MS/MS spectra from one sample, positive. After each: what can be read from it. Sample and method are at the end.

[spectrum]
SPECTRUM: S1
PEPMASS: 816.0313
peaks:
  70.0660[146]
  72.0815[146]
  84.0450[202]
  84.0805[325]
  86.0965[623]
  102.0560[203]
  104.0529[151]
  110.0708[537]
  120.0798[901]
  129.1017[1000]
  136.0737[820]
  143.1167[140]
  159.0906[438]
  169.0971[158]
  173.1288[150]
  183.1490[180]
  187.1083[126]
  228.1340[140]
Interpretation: Small ions: 110.0708 C5H8N3+, 86.0965 C5H12N+, 84.0805 C5H10N+. Often a marker: 110.0708 (histidine immonium), 86.0965 (leucine or isoleucine immonium), 84.0805 (lysine or pipecolate immonium); isomers are possible. tR 5.1 min.

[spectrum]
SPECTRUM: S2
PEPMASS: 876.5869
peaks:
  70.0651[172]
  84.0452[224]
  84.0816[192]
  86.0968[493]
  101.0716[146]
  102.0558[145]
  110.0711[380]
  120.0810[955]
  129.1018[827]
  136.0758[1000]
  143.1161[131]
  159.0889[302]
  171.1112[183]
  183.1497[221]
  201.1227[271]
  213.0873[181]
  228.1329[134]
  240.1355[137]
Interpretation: Small ions: 110.0711 C5H8N3+, 86.0968 C5H12N+, 70.0651 C4H8N+. Often a marker: 110.0711 (histidine immonium), 86.0968 (leucine or isoleucine immonium), 70.0651 (proline immonium); isomers are possible. tR 5.1 min.

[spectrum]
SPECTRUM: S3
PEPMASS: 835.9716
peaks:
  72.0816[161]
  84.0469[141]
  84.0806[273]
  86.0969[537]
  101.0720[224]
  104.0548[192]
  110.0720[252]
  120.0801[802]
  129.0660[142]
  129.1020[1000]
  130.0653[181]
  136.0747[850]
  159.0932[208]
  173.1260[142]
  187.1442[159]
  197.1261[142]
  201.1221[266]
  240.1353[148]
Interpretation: Small ions: 130.0653 C9H8N+, 86.0969 C5H12N+, 84.0806 C5H10N+. Often a marker: 130.0653 (indole methylene), 86.0969 (leucine or isoleucine immonium), 84.0806 (lysine or pipecolate immonium); isomers are possible. tR 5.1 min.

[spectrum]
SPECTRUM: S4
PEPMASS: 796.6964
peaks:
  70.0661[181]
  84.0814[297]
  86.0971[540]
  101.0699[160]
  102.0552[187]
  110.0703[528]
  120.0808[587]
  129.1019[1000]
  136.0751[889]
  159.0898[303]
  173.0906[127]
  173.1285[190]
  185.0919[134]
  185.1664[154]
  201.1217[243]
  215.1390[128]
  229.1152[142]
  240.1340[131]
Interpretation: Small ions: 110.0703 C5H8N3+, 86.0971 C5H12N+, 84.0814 C5H10N+. Often a marker: 110.0703 (histidine immonium), 86.0971 (leucine or isoleucine immonium), 84.0814 (lysine or pipecolate immonium); isomers are possible. tR 5.1 min.

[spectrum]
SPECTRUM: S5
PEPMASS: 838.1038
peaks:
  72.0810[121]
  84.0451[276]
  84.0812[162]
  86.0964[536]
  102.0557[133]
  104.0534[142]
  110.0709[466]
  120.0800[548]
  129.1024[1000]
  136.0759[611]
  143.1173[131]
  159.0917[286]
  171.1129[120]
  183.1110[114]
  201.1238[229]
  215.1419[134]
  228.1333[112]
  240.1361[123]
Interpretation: Small ions: 110.0709 C5H8N3+, 86.0964 C5H12N+, 84.0812 C5H10N+. Often a marker: 110.0709 (histidine immonium), 86.0964 (leucine or isoleucine immonium), 84.0812 (lysine or pipecolate immonium); isomers are possible. tR 5.1 min.

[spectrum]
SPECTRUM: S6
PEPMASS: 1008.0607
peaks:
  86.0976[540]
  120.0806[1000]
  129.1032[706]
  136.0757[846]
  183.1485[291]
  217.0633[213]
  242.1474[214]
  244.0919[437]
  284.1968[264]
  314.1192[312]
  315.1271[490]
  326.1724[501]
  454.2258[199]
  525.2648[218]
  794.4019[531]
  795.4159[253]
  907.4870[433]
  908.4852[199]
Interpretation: No confident match or formula. tR 5.1 min.

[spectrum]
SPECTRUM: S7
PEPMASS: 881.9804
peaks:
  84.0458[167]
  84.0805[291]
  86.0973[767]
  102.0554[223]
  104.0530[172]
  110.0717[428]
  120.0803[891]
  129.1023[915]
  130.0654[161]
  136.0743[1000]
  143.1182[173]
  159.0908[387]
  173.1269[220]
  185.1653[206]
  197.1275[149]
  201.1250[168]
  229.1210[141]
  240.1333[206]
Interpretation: Small ions: 143.1182 C7H15N2O+, 102.0554 C4H8NO2+, 84.0805 C5H10N+. Often a marker: 84.0805 (lysine or pipecolate immonium); isomers are possible. tR 5.2 min.

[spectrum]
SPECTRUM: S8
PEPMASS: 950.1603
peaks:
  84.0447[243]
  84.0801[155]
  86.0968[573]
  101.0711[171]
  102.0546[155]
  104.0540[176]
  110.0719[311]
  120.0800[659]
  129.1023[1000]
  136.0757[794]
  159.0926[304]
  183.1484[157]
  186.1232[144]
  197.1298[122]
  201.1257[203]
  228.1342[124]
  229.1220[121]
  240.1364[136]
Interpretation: Small ions: 101.0711 C4H9N2O+, 86.0968 C5H12N+, 84.0447 C4H6NO+. Often a marker: 86.0968 (leucine or isoleucine immonium), 84.0447 (glutamate or glutamine fragment); isomers are possible. tR 5.2 min.

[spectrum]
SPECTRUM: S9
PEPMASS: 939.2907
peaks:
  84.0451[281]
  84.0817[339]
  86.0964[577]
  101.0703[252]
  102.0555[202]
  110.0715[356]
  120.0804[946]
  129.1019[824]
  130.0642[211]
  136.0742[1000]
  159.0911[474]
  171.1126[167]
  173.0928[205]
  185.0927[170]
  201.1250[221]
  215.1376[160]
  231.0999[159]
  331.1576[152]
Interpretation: Small ions: 130.0642 C9H8N+, 101.0703 C4H9N2O+, 86.0964 C5H12N+. Often a marker: 130.0642 (indole methylene), 86.0964 (leucine or isoleucine immonium); isomers are possible. tR 5.2 min.

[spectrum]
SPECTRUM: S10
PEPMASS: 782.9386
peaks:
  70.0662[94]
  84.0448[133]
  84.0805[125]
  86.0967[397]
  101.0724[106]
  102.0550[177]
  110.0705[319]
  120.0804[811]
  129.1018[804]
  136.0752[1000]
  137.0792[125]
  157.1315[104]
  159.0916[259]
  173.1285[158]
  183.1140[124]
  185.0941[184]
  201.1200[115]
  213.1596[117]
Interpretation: Small ions: 110.0705 C5H8N3+, 102.0550 C4H8NO2+, 86.0967 C5H12N+. Often a marker: 110.0705 (histidine immonium), 86.0967 (leucine or isoleucine immonium); isomers are possible. tR 5.2 min.

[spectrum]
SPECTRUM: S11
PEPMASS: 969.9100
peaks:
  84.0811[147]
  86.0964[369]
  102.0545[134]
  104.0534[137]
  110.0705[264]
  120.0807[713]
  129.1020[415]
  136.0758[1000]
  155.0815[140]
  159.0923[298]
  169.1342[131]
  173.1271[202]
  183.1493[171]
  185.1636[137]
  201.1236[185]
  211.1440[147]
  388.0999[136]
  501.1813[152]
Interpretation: Small ions: 110.0705 C5H8N3+, 86.0964 C5H12N+, 84.0811 C5H10N+. Often a marker: 110.0705 (histidine immonium), 86.0964 (leucine or isoleucine immonium); isomers are possible. tR 5.2 min.

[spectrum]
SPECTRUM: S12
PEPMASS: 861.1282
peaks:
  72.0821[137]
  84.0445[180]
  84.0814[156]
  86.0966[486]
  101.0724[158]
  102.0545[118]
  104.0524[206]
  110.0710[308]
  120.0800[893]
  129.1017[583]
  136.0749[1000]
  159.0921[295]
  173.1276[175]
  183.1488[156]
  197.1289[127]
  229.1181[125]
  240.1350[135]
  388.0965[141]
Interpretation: Small ions: 110.0710 C5H8N3+, 86.0966 C5H12N+, 84.0445 C4H6NO+. Often a marker: 110.0710 (histidine immonium), 86.0966 (leucine or isoleucine immonium), 84.0445 (glutamate or glutamine fragment); isomers are possible. tR 5.2 min.

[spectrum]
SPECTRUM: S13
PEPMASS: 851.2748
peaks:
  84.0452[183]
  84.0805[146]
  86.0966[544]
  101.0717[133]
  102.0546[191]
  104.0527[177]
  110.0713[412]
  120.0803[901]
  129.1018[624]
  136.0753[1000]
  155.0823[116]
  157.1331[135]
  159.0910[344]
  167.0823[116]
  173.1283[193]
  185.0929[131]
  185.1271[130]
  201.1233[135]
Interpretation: Small ions: 173.1283 C8H17N2O2+, 102.0546 C4H8NO2+, 86.0966 C5H12N+. Often a marker: 86.0966 (leucine or isoleucine immonium); isomers are possible. tR 5.2 min.

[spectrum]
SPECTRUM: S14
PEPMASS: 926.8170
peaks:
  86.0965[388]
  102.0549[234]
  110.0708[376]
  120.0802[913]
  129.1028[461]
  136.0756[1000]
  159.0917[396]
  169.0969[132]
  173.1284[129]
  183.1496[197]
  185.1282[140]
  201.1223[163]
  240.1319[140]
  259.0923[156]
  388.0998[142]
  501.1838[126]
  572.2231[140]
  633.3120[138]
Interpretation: Ion formula probably C59H108NO6+. Some main peaks are unassigned, so the spectrum may be mixed. tR 5.2 min.

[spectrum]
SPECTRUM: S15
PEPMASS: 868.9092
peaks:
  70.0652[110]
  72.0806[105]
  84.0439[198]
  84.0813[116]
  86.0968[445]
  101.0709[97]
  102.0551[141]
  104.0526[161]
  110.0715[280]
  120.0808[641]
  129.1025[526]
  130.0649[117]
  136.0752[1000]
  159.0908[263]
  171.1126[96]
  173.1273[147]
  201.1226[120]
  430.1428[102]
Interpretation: Small ions: 102.0551 C4H8NO2+, 86.0968 C5H12N+, 84.0439 C4H6NO+. Often a marker: 86.0968 (leucine or isoleucine immonium), 84.0439 (glutamate or glutamine fragment); isomers are possible. tR 5.3 min.

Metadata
Species: Homo sapiens
Mass spectrometer: impact
Sample: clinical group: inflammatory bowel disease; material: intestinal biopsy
Keywords: IBD, Biopsy, GNPS, metabolomics
